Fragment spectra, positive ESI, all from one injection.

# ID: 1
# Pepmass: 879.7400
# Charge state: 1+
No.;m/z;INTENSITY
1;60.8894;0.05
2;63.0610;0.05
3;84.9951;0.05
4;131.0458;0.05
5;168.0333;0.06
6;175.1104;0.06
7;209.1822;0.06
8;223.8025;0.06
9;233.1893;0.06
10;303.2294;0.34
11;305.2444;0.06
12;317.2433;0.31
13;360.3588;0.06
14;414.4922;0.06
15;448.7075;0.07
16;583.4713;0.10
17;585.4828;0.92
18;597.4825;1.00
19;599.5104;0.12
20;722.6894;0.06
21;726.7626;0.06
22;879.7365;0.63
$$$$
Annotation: Ion formula probably C55H100NaO6+. Observed at 13.5 min.
Assigned peaks: 879.7365 C55H100NaO6+ precursor; 597.4825 C37H66NaO4+; 585.4828 C36H66NaO4+; 583.4713 C38H63O4+; 317.2433 C19H34NaO2+; 305.2444 C18H34NaO2+; 303.2294 C18H32NaO2+; 233.1893 C16H25O+; 175.1104 C12H15O+; 131.0458 C7H8NaO+

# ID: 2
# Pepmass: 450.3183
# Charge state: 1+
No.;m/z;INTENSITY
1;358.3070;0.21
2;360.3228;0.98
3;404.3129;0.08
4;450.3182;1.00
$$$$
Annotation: Tentative formulas, best first: C24H45NNaO5+ (100% of fragment height). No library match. Observed at 13.5 min.

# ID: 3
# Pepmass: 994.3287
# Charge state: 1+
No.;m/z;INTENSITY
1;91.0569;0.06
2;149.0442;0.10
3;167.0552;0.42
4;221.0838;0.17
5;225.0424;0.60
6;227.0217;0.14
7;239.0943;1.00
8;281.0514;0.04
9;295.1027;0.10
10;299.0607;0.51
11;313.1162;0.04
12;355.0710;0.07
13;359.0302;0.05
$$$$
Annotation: Reads as siloxane background ion. (p = 0.95). Observed at 13.5 min.

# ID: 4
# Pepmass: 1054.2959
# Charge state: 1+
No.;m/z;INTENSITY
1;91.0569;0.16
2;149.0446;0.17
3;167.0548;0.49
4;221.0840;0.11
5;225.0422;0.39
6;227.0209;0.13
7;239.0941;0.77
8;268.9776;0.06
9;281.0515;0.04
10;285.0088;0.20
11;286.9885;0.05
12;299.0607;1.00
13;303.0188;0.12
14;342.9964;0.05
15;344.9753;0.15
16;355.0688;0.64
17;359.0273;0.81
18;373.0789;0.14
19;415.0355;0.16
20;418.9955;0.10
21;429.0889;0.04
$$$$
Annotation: Reads as siloxane background ion. (p = 0.95). Observed at 13.5 min.

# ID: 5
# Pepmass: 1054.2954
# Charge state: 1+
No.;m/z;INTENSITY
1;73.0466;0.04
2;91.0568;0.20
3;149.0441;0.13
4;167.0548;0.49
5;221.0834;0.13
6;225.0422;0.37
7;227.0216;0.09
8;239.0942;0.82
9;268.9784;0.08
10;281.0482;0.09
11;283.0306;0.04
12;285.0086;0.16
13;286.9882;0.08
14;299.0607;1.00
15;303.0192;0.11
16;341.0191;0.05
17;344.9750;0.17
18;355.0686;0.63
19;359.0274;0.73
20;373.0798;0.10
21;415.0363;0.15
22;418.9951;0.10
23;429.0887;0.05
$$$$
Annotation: Reads as siloxane background ion. (p = 0.95). Observed at 13.6 min.

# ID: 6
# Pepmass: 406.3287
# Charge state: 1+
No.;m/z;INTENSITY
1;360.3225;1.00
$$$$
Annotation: Ion formula probably C23H45NNaO3+. (p = 0.70). Observed at 13.6 min.
Assigned peaks: 360.3225 C22H43NNaO+
Possible structures for C23H45NO3 [M+Na]+ (probability): Serinolamide A, CCCCCCCCCCCCCC=CCCC(=O)N(C)C(CO)COC 7%; 11-(dodecanoylamino)undecanoic acid, CCCCCCCCCCCC(=O)NCCCCCCCCCCC(=O)O 4%; something else 89%

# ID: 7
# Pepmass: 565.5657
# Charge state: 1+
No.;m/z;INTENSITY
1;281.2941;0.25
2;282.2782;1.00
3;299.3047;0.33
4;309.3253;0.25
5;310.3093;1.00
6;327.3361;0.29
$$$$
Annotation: [M+H]+ of C36H72N2O2; probably N-[2-(hexadecanoylamino)ethyl]octadecanamide, CCCCCCCCCCCCCCCCCC(=O)NCCNC(=O)CCCCCCCCCCCCCCC or a near isomer. Likely class: Fatty Acyls. (p = 0.73). Observed at 13.6 min.
Assigned peaks: 327.3361 C20H43N2O+; 310.3093 C20H40NO+; 309.3253 C20H41N2+; 299.3047 C18H39N2O+; 282.2782 C18H36NO+; 281.2941 C18H37N2+
Possible structures for C36H72N2O2 [M+H]+ (probability): N-[2-(hexadecanoylamino)ethyl]octadecanamide, CCCCCCCCCCCCCCCCCC(=O)NCCNC(=O)CCCCCCCCCCCCCCC 73%; something else 27%

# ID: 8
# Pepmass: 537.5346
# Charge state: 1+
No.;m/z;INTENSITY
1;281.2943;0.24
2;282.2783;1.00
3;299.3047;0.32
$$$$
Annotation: [M+H]+ of C34H68N2O2; probably N-[2-(hexadecanoylamino)ethyl]hexadecanamide, CCCCCCCCCCCCCCCC(=O)NCCNC(=O)CCCCCCCCCCCCCCC or a near isomer. Likely class: Fatty Acyls. (p = 0.73). Observed at 13.7 min.
Assigned peaks: 299.3047 C18H39N2O+; 282.2783 C18H36NO+; 281.2943 C18H37N2+
Possible structures for C34H68N2O2 [M+H]+ (probability): N-[2-(hexadecanoylamino)ethyl]hexadecanamide, CCCCCCCCCCCCCCCC(=O)NCCNC(=O)CCCCCCCCCCCCCCC 73%; 2-hexyl-N-[2-(2-hexyldecanoylamino)ethyl]decanamide, CCCCCCCCC(CCCCCC)C(=O)NCCNC(=O)C(CCCCCC)CCCCCCCC 4%; something else 23%

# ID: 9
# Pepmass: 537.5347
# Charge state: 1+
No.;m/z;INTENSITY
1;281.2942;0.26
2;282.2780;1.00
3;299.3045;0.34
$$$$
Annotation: [M+H]+ of C34H68N2O2; probably N-[2-(hexadecanoylamino)ethyl]hexadecanamide, CCCCCCCCCCCCCCCC(=O)NCCNC(=O)CCCCCCCCCCCCCCC or a near isomer. Likely class: Fatty Acyls. (p = 0.73). Observed at 13.7 min.
Assigned peaks: 299.3045 C18H39N2O+; 282.2780 C18H36NO+; 281.2942 C18H37N2+
Possible structures for C34H68N2O2 [M+H]+ (probability): N-[2-(hexadecanoylamino)ethyl]hexadecanamide, CCCCCCCCCCCCCCCC(=O)NCCNC(=O)CCCCCCCCCCCCCCC 73%; 2-hexyl-N-[2-(2-hexyldecanoylamino)ethyl]decanamide, CCCCCCCCC(CCCCCC)C(=O)NCCNC(=O)C(CCCCCC)CCCCCCCC 4%; something else 23%

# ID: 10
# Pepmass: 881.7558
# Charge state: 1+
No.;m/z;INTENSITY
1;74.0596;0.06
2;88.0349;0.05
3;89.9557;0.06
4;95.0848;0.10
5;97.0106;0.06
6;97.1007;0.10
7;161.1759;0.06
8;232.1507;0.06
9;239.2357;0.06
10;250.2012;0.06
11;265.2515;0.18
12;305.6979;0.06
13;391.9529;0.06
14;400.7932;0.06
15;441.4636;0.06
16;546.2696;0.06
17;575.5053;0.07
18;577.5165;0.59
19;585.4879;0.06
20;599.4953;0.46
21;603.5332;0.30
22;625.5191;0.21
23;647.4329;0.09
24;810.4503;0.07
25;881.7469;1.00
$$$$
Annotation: Small ions: 161.1759 C7H21N4+, 97.1007 C7H13+, 95.0848 C7H11+, 74.0596 C3H8NO+. No formula scored well. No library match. Observed at 13.7 min.

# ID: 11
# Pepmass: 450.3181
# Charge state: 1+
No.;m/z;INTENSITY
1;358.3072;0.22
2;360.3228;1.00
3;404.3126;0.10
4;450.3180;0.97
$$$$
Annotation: Tentative formulas, best first: C24H45NNaO5+ (100% of fragment height). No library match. Observed at 13.7 min.

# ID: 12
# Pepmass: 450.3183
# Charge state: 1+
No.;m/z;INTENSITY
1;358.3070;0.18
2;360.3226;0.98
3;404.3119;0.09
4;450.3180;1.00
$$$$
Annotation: Tentative formulas, best first: C24H45NNaO5+ (100% of fragment height). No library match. Observed at 13.7 min.

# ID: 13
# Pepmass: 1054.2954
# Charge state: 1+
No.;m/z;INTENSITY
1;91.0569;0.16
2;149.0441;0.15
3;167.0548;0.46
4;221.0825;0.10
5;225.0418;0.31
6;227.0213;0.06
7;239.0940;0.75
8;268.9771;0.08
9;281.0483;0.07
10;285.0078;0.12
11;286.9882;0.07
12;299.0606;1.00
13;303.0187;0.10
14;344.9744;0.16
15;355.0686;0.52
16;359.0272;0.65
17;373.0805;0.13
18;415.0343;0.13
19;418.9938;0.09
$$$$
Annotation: Reads as siloxane background ion. (p = 0.95). Observed at 13.7 min.

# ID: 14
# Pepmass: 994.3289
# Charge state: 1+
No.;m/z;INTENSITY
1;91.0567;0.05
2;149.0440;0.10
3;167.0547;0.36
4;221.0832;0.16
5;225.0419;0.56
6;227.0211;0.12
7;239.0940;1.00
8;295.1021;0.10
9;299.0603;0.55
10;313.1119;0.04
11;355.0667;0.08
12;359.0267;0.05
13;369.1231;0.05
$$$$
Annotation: Reads as siloxane background ion. (p = 0.95). Observed at 13.8 min.

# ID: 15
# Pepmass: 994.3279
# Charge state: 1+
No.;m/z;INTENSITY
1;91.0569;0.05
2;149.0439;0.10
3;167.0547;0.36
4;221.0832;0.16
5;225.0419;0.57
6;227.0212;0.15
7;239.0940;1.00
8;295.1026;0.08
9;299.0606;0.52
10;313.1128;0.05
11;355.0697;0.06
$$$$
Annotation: Reads as siloxane background ion. (p = 0.95). Observed at 13.8 min.

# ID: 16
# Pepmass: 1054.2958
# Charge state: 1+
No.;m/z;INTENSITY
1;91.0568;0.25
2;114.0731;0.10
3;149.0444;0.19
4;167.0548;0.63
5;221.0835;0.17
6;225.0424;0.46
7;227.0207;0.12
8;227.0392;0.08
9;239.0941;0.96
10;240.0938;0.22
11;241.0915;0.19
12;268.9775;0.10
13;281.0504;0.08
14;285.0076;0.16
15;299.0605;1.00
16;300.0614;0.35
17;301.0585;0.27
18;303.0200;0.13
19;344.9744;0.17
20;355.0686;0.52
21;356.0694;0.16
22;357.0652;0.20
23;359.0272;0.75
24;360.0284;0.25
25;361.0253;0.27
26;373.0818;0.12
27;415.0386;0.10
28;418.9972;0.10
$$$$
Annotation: Reads as siloxane background ion. (p = 0.95). Observed at 13.8 min.

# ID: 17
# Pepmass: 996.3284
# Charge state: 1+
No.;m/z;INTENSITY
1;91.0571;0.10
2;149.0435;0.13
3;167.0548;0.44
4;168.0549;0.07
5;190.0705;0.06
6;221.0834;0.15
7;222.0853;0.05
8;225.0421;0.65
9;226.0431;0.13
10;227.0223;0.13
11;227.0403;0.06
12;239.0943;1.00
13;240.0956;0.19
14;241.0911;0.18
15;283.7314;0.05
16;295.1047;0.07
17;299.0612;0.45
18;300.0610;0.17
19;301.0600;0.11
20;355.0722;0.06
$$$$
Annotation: Reads as siloxane background ion. (p = 0.95). Observed at 13.8 min.

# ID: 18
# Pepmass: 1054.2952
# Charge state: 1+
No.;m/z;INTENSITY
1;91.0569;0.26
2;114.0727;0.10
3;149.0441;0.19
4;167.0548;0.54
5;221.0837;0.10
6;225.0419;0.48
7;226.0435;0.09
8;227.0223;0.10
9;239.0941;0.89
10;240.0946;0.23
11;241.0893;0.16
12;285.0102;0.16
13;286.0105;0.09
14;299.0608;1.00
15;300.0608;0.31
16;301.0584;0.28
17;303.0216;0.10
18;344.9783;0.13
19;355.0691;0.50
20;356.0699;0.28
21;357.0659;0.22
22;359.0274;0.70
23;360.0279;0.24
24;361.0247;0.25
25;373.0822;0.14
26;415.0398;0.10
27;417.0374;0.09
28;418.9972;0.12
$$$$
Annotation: Reads as siloxane background ion. (p = 0.95). Observed at 13.8 min.

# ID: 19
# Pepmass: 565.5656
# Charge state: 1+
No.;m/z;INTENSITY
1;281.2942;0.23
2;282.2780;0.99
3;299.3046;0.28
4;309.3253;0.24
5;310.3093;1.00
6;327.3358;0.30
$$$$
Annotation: [M+H]+ of C36H72N2O2; probably N-[2-(hexadecanoylamino)ethyl]octadecanamide, CCCCCCCCCCCCCCCCCC(=O)NCCNC(=O)CCCCCCCCCCCCCCC or a near isomer. Likely class: Fatty Acyls. (p = 0.73). Observed at 13.8 min.
Assigned peaks: 327.3358 C20H43N2O+; 310.3093 C20H40NO+; 309.3253 C20H41N2+; 299.3046 C18H39N2O+; 282.2780 C18H36NO+; 281.2942 C18H37N2+
Possible structures for C36H72N2O2 [M+H]+ (probability): N-[2-(hexadecanoylamino)ethyl]octadecanamide, CCCCCCCCCCCCCCCCCC(=O)NCCNC(=O)CCCCCCCCCCCCCCC 73%; something else 27%

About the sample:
Instrument: Q Exactive
Study design: Deep (>500 m) Pacific Ocean seawater samples from several sites were analysed for refractory dissolved organic matter by untargeted mass spectrometry. The design is descriptive across sampling sites, with blanks and standards as controls.
Run type: standard
Dataset: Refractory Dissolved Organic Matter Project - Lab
Keywords: dissolved organic matter
